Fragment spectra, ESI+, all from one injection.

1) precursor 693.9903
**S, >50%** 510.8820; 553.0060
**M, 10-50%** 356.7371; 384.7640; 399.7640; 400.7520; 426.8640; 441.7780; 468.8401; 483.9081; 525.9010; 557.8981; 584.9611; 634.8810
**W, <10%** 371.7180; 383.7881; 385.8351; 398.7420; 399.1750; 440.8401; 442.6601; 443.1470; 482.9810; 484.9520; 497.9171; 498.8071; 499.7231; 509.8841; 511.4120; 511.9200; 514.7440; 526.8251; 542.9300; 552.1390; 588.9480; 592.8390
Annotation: Reads as inorganic or metal-containing ion. Retention 38.2 min.

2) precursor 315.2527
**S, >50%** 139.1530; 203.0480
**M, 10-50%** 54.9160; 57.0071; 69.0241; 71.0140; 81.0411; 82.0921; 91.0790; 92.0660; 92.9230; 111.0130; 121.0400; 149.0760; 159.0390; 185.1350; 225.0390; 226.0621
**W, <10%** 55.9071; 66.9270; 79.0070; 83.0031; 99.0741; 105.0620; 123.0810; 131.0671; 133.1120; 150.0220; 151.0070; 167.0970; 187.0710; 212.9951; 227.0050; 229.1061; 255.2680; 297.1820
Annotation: Ion formula C18H35O4+; adduct and structure open. A better scan would help confirm this. Much of the strong signal is not assigned to this ion. Retention 38.2 min.

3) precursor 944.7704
**S, >50%** 599.5400
**M, 10-50%** 81.0580; 95.0470; 109.0650 [C7H9O+]; 337.1550; 597.4290; 647.6210
**W, <10%** 78.9160; 83.0900; 91.0620; 93.1050; 97.1170; 105.0980; 107.0600; 117.0081; 119.0491 [C8H7O+]; 121.0870; 123.1510; 131.1330; 133.0701; 137.0871; 147.0680; 149.0590 [C9H9O2+]; 157.1701; 161.1450; 171.0340; 173.1151; 187.0950 [C9H15O4+]; 199.1361; 203.0821; 211.2390; 245.1731 [C13H25O4+]; 263.2420; 600.2180; 625.5041; 649.5960
Annotation: Ion formula probably C61H102NO6+. Likely class: Glycerolipids. Retention 38.2 min.

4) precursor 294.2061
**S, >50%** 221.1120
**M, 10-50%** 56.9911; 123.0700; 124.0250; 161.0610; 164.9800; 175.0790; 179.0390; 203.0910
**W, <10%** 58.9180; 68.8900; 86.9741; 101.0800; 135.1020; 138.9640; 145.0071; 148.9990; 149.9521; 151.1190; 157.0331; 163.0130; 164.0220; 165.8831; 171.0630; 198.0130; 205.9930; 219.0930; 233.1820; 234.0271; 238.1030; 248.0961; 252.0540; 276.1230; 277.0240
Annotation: Ion formula probably C17H28NO3+. Much of the strong signal is not assigned to this ion. Retention 38.2 min.

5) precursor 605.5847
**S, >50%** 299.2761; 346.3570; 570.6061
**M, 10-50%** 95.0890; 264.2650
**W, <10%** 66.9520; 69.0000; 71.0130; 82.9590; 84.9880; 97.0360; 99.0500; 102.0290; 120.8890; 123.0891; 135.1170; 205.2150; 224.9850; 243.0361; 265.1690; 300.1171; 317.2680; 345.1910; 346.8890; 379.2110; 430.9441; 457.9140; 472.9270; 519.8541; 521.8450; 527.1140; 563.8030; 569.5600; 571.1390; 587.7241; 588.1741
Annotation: Unknown. Retention 38.2 min.

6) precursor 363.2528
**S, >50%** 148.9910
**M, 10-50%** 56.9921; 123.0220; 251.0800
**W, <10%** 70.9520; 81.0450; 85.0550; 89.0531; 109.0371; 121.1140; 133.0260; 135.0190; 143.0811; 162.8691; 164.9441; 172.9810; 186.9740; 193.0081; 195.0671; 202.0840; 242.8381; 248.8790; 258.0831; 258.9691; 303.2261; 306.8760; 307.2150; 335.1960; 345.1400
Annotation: Ion formula C22H35O4+; adduct and structure open. A better scan would help confirm this. Much of the strong signal is not assigned to this ion. Retention 38.2 min.

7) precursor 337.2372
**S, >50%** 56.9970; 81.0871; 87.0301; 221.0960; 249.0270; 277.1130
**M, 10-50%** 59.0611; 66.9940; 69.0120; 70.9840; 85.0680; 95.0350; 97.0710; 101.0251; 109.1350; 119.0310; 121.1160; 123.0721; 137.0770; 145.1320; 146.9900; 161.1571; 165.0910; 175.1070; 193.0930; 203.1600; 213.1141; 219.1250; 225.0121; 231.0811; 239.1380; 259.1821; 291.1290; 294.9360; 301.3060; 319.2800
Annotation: Ion formula probably C20H33O4+. May be an in-source fragment. Much of the strong signal is not assigned to this ion. Retention 38.2 min.

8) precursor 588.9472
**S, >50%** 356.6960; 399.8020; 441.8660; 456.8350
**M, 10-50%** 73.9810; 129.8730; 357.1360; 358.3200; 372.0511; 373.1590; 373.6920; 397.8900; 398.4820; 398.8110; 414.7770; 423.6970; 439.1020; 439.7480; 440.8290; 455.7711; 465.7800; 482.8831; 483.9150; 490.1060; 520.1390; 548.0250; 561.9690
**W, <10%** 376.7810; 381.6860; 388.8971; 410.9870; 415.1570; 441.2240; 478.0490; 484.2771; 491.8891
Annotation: Reads as inorganic or metal-containing ion. Retention 38.2 min.

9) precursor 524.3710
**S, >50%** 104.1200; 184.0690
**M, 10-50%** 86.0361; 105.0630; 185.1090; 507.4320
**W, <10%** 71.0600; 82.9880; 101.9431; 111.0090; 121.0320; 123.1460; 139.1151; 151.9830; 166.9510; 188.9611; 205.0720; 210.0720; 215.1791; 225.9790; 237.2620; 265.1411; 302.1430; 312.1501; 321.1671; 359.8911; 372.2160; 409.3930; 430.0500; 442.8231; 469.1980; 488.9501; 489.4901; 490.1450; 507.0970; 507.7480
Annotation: Ion formula C26H55NO7P+; adduct and structure open. Much of the strong signal is not assigned to this ion. Retention 38.2 min.

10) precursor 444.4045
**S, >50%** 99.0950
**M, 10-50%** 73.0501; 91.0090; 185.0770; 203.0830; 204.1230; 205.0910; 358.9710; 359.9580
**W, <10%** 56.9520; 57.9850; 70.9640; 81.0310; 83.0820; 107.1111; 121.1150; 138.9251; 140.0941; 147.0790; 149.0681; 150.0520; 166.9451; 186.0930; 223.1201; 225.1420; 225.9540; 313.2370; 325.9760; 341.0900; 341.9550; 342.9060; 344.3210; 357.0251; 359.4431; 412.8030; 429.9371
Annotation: Ion formula C26H54NO4+; adduct and structure open. A better scan would help confirm this. Much of the strong signal is not assigned to this ion. Retention 38.2 min.

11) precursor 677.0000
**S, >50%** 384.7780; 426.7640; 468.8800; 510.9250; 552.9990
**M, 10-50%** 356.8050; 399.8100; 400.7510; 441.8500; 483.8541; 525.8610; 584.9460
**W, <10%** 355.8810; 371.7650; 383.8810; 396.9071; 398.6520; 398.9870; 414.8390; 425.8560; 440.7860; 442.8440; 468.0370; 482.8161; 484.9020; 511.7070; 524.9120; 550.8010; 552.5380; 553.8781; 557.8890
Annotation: Reads as inorganic or metal-containing ion. Retention 38.2 min.

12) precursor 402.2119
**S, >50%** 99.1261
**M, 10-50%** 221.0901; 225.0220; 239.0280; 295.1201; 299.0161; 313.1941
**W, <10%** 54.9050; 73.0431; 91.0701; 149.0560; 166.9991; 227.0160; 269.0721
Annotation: Reads as siloxane background ion. A better scan would help confirm this. Retention 38.2 min.

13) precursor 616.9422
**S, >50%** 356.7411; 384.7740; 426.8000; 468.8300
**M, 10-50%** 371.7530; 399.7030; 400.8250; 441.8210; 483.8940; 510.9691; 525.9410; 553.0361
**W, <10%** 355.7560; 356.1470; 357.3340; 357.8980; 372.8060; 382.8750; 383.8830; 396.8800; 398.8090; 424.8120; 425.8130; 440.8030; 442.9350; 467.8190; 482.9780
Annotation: Reads as inorganic or metal-containing ion. Retention 38.2 min.

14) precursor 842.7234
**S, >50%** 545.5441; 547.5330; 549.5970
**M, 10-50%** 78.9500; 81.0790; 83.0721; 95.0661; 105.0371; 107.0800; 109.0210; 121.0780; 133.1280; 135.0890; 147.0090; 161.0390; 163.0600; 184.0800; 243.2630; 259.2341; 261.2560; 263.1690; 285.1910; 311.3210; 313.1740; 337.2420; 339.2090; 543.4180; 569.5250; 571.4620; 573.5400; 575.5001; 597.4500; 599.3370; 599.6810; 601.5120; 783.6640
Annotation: Ion formula probably C53H96NO6+. Retention 38.2 min.

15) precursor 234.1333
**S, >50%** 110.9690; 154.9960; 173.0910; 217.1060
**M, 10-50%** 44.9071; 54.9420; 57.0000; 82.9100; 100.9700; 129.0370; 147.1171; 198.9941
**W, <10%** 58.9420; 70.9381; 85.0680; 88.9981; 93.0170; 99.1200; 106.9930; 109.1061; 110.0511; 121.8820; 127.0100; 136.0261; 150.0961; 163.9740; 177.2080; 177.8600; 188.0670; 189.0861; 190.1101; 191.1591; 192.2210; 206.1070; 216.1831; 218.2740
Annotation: Losses from the precursor: NH3 to 217.1060. Retention 38.2 min.

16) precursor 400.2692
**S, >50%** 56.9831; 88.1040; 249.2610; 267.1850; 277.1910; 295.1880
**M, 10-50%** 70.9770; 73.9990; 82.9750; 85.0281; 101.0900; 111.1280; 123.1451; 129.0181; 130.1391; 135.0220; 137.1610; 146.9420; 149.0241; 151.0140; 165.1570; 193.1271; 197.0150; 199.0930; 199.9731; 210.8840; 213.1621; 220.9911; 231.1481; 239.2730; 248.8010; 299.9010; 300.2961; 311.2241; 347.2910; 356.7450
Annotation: Ion formula probably C21H38NO6+. A better scan would help confirm this. Much of the strong signal is not assigned to this ion. Retention 38.2 min.

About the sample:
Organism or sample type: Homo sapiens
MS platform: Orbitrap Eclipse
Study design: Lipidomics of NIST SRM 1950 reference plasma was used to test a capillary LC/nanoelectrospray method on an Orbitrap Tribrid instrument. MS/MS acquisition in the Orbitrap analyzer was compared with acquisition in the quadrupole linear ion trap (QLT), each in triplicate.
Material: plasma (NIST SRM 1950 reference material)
Method: MS/MS in quadrupole linear ion trap
Study: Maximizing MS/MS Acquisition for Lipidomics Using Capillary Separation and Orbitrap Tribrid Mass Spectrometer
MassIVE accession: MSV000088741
